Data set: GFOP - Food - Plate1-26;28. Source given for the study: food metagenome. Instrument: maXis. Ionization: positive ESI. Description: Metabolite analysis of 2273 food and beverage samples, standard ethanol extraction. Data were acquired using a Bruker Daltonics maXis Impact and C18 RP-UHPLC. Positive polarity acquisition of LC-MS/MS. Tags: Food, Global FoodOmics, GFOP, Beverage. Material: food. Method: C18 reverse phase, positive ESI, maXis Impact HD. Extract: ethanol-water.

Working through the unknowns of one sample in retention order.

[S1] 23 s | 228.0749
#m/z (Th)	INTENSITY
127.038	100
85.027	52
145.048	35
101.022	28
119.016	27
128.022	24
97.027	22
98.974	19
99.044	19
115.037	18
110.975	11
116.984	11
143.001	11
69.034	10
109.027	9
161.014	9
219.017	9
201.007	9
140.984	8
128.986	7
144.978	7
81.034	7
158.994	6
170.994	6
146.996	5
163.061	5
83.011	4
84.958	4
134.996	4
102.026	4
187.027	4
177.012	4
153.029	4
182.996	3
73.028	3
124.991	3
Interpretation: Small ions: 99.044 C5H7O2+, 85.027 C4H5O2+, 81.034 C5H5O+. Formula: undetermined. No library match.

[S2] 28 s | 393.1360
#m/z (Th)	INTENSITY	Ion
231.083	100	C8H16NaO6+ loss of C6H10O5
393.136	100	precursor
185.040	12	C6H10NaO5+
176.014	9
185.023	9
199.034	9
149.026	7
213.051	7
232.087	7
190.029	7
222.056	7
207.018	6
194.024	6
253.023	6
162.015	6
208.038	5
128.023	5
170.014	4
237.028	4
208.995	4
235.010	4
170.999	4
189.006	4
85.028	4
214.058	3
143.008	3
177.009	3
171.020	3
163.020	3
271.033	3
191.026	3
173.010	3
265.057	3
157.006	3
140.022	2
193.000	2
Interpretation: Likely formula C14H26O11 ([M+Na]+, ion C14H26NaO11+). Class: Organooxygen compounds. (p = 0.79)

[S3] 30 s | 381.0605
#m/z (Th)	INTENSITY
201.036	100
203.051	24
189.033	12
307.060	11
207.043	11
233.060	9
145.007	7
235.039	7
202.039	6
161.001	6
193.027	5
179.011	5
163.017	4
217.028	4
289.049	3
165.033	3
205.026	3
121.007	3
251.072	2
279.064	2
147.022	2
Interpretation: Neutral losses: C2H2O3 to 307.060. Formula candidates: C15H18NaO8S+ 0.17. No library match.

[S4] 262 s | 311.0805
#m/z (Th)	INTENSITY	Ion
156.076	100	C6H10N3O2+ from *Nc1cc(OC)nc(OC)n1
108.043	40	C6H6NO+
156.011	38	C6H6NO2S+ from *S(=O)(=O)c1ccc(N)cc1
311.081	17	precursor
245.102	13	C12H13N4O2+ loss of H2O2S
154.060	12	C6H8N3O2+ from *Nc1cc(OC)nc(OC)n1
92.050	9	C6H6N+ from *c1ccc(N)cc1
155.067	8
218.022	7	C6H8N3O4S+ from *S(=O)(=O)Nc1cc(OC)nc(OC)n1
173.057	7
157.078	6
141.052	5
230.079	4
157.047	4
127.049	4
157.014	3
109.046	3
126.065	2
Interpretation: Likely Sulfadimethoxine, COc1cc(NS(=O)(=O)c2ccc(N)cc2)nc(OC)n1 (C12H14N4O4S, [M+H]+). Class: Benzene and substituted derivatives. (p = 0.79).
Possible structures for C12H14N4O4S [M+H]+ (probability): Sulfadimethoxine, COc1cc(NS(=O)(=O)c2ccc(N)cc2)nc(OC)n1: 0.79; sulphamoprine, COc1cc(OC)nc(NS(=O)(=O)c2ccc(N)cc2)n1: 0.09; Sulfadoxine, COc1ncnc(NS(=O)(=O)c2ccc(N)cc2)c1OC: 0.05; none of these: 0.07

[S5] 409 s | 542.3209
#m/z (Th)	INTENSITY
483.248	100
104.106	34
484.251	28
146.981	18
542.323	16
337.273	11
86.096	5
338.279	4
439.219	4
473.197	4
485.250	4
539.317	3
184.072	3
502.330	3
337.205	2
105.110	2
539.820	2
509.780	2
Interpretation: Composition C26H50NNaO7P+; not identified further.

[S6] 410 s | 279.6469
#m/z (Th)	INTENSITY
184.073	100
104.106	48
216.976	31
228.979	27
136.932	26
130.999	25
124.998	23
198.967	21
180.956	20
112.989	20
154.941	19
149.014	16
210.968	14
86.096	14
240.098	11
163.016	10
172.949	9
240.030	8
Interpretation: Formula: undetermined. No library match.

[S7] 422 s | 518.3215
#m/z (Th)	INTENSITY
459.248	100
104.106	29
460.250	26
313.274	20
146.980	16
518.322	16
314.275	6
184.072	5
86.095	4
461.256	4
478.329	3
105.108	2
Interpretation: Composition C24H50NNaO7P+; not identified further.

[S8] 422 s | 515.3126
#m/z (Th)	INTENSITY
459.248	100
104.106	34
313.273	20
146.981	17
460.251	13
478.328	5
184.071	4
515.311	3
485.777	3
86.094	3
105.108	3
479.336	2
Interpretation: Neutral losses: C4H8 to 459.248. Small ions: 104.106 C5H14NO+. Possible markers: 104.106 (choline). Formula candidates: C29H43N2O6+ 0.14. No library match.
